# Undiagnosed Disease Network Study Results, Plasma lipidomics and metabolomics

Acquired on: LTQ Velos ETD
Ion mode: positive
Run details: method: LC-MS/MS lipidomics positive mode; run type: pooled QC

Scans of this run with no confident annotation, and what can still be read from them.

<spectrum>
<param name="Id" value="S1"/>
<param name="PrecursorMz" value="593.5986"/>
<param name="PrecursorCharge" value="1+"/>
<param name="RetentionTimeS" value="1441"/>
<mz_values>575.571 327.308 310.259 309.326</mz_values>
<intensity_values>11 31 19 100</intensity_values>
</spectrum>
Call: Tentative composition C38H77N2O2+. A better scan would help confirm this.
Annotated peaks: 309.326 = C20H41N2+
Chance of each structure for C38H76N2O2 [M+H]+: CCCCCCCCCCCCCCCCCC(=O)NCCNC(=O)CCCCCCCCCCCCCCCCC: 0.33; something else: 0.67

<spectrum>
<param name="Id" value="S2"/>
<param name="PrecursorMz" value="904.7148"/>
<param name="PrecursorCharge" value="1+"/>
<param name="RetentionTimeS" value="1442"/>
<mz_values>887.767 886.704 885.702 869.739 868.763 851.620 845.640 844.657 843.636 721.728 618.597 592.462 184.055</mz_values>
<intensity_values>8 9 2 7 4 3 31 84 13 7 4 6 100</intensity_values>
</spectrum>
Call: Tentative composition C54H99NO7P+. A better scan would help confirm this.
Annotated peaks: 886.704 = C54H97NO6P+ loss of H2O; 845.640 = C51H90O7P+ loss of C3H9N; 844.657 = C51H91NO6P+ loss of C3H8O

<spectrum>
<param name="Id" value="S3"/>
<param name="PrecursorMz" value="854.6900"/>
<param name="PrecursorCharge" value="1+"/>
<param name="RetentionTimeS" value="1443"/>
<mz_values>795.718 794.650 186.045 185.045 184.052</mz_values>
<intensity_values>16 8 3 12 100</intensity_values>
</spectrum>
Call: Tentatively the lipid PC O-42:4 (C50H94NO7P, [M+H]+). What was isolated is the M+2 isotope of that ion.
